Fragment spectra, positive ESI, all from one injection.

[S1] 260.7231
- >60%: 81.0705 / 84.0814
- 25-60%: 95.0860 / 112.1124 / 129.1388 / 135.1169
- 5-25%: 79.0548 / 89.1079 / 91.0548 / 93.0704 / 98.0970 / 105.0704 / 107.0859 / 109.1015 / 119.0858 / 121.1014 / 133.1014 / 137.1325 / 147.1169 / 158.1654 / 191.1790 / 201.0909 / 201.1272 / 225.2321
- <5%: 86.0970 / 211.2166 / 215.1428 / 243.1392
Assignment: No formula scored well. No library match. Elutes at 8.4 min.

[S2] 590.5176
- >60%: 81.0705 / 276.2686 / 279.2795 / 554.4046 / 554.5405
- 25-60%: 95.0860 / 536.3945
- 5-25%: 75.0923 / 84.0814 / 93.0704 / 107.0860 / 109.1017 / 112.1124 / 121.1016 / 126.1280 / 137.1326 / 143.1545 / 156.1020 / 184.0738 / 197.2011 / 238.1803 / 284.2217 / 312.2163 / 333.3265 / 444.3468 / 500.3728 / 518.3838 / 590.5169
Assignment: Small ions: 143.1545 C8H19N2+, 137.1326 C10H17+, 126.1280 C8H16N+, 121.1016 C9H13+, 112.1124 C7H14N+, 109.1017 C8H13+, 107.0860 C8H11+, 95.0860 C7H11+, 93.0704 C7H9+, 84.0814 C5H10N+, 81.0705 C6H9+, 75.0923 C3H11N2+. Commonly read as 84.0814 (lysine or pipecolate immonium), though other structures fit. No formula scored well. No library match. Elutes at 8.7 min.

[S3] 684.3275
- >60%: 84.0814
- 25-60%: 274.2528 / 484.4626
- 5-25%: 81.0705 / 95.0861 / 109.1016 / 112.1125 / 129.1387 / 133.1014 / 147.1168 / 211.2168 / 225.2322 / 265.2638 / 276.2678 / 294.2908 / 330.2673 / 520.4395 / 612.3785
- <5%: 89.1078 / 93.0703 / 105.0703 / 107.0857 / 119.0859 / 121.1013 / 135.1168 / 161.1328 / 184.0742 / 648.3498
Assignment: Best ion formula, uncertain: C39H46N3O8+. Confidence 0.58. Elutes at 8.4 min.
Peak assignments: 81.0705: C6H9+; 84.0814: C5H10N+; 95.0861: C7H11+; 107.0857: C8H11+; 109.1016: C8H13+; 112.1125: C7H14N+; 129.1387: C7H17N2+; 133.1014: C10H13+; 135.1168: C10H15+; 147.1168: C11H15+; 211.2168: C13H27N2+; 265.2638: C17H33N2+; 274.2528: C19H32N+

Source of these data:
Source given for the study: environmental samples
Mass spectrometer: Q Exactive
Preparation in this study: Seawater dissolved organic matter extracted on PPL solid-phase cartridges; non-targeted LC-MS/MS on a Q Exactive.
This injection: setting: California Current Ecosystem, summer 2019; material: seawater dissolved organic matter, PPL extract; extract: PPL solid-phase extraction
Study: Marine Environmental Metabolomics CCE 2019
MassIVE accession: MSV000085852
